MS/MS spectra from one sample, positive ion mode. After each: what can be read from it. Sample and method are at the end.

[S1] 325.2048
strong (>30%): 269.1503 293.1793 [C17H25O4+ (loss of CH4O)]
medium (5-30%): 237.1482
weak (<5%): 269.8199
Interpretation: Likely formula C18H28O5 ([M+H]+, ion C18H29O5+). This scan alone may not settle the call. It comes off at 9.1 min.

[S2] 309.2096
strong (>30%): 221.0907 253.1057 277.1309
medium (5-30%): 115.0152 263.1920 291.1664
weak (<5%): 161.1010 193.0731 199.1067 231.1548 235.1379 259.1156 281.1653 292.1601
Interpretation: Ion formula C18H29O4+; adduct and structure open. This scan alone may not settle the call. Some main peaks are unassigned, so the spectrum may be mixed. It comes off at 9.1 min.

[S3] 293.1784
strong (>30%): 237.1149 [C13H17O4+ (loss of C4H8)]
medium (5-30%): 181.0516 [C9H9O4+ (loss of C8H16)] 209.1196 [C12H17O3+ (loss of C5H8O)] 265.1829 [C16H25O3+ (loss of CO)] 293.1778 [C17H25O4+ (precursor)]
weak (<5%): 153.0563 191.1088 219.1042
Interpretation: Ion formula probably C17H25O4+. It comes off at 9.1 min.

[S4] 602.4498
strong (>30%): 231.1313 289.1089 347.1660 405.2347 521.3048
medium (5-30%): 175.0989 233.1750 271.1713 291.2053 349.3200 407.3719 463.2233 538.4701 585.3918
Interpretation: Ion formula probably C29H64NO11+. This scan alone may not settle the call. Some main peaks are unassigned, so the spectrum may be mixed. It comes off at 9.3 min.

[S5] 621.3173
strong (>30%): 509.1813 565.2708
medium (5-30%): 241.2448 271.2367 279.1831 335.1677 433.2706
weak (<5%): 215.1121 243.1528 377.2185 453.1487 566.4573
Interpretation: Ion formula C33H51O7P2+; adduct and structure open. This scan alone may not settle the call. Some main peaks are unassigned, so the spectrum may be mixed. It comes off at 9.4 min.

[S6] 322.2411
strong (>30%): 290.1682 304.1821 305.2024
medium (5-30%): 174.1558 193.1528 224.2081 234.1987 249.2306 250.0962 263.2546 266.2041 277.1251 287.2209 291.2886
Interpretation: Ion formula probably C19H32NO3+. This scan alone may not settle the call. Some main peaks are unassigned, so the spectrum may be mixed. It comes off at 9.9 min.

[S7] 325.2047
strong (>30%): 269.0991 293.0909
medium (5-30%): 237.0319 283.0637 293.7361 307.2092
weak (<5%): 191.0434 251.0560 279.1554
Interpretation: Ion formula probably C18H29O5+. This scan alone may not settle the call. Some main peaks are unassigned, so the spectrum may be mixed. It comes off at 10.1 min.

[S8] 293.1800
strong (>30%): 237.1146 [C13H17O4+ (loss of C4H8)]
medium (5-30%): 181.0513 [C9H9O4+ (loss of C8H16)] 209.1193 [C12H17O3+ (loss of C5H8O)] 265.1826 [C16H25O3+ (loss of CO)] 293.1776 [C17H25O4+ (precursor)]
weak (<5%): 219.1033
Interpretation: Ion formula probably C17H25O4+. It comes off at 10.2 min.

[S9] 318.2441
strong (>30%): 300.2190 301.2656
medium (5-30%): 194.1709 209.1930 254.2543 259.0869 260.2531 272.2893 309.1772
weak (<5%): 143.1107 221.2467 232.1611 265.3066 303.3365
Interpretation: Ion formula C18H33NNaO2+; adduct and structure open. Another ion of the same compound would help confirm this. It comes off at 10.4 min.

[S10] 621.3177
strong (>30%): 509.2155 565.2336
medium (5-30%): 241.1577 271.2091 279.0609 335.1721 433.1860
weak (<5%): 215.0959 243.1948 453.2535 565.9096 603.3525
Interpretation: Ion formula C33H51O7P2+; adduct and structure open. This scan alone may not settle the call. Some main peaks are unassigned, so the spectrum may be mixed. It comes off at 10.4 min.

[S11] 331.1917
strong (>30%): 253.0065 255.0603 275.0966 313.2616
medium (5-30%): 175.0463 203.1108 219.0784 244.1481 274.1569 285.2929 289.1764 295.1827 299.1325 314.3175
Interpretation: Ion formula probably C18H28NaO4+. Another ion of the same compound would help confirm this. Some main peaks are unassigned, so the spectrum may be mixed. It comes off at 10.9 min.

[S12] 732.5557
strong (>30%): 117.0922 [C6H13O2+]
medium (5-30%): 115.0766 [C6H11O2+] 175.1347 [C9H19O3+] 184.0752 233.1770 [C12H25O4+]
weak (<5%): 99.0815 [C6H11O+] 157.1237
Interpretation: [M+NH4]+ of C36H74O13, probably PPG (12), CC(O)COC(C)COC(C)COC(C)COC(C)COC(C)COC(C)COC(C)COC(C)COC(C)COC(C)COC(C)CO. Likely class: Organooxygen compounds. It comes off at 11.0 min.
Possible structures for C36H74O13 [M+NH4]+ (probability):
PPG (12), CC(O)COC(C)COC(C)COC(C)COC(C)COC(C)COC(C)COC(C)COC(C)COC(C)COC(C)COC(C)CO: 0.87
none of these: 0.13

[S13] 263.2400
strong (>30%): 263.2400 [C18H31O+ (precursor)]
medium (5-30%): 95.0867 [C7H11+ (loss of C11H20O)] 109.1025 [C8H13+ (loss of C10H18O)] 123.1183 [C9H15+ (loss of C9H16O)] 245.2294 [C18H29+ (loss of H2O)]
weak (<5%): 121.1026 [C9H13+ (loss of C9H18O)] 133.1028 [C10H13+ (loss of C8H18O)] 135.1184 [C10H15+ (loss of C8H16O)] 137.1341 [C10H17+ (loss of C8H14O)] 147.1186 [C11H15+ (loss of C7H16O)] 149.1342 [C11H17+ (loss of C7H14O)] 151.1498 [C11H19+ (loss of C7H12O)] 161.1343 [C12H17+ (loss of C6H14O)] 163.1500 [C12H19+ (loss of C6H12O)]
Interpretation: Likely formula C18H32O2 ([M+H-H2O]+, ion C18H31O+). Likely class: Fatty Acyls. It comes off at 11.3 min.

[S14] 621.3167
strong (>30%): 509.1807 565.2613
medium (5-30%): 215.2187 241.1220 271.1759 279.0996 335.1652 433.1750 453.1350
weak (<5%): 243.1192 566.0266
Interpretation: Ion formula C33H51O7P2+; adduct and structure open. This scan alone may not settle the call. It comes off at 11.5 min.

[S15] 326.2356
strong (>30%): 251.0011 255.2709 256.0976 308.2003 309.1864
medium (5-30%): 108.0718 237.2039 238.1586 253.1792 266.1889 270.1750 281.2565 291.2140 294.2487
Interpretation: Ion formula probably C18H32NO4+. This scan alone may not settle the call. Some main peaks are unassigned, so the spectrum may be mixed. It comes off at 11.6 min.

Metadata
Species: Mus musculus
Instrument: LTQ Orbitrap Velos
Preparation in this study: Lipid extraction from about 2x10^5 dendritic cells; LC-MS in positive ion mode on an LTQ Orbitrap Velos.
Study design: Lipidomics of mouse dendritic cells infected with wild-type West Nile virus (NY strain), compared with mock-inoculated and untreated cells. Cells were sampled over a time course from 0 to 24 hours with two biological replicates per condition.
Time: 0 h
Material: dendritic cells
Method: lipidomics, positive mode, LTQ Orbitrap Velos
Treatment: untreated
Title: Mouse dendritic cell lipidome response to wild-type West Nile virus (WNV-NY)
Keywords: omics, proteomics, West Nile virus
MassIVE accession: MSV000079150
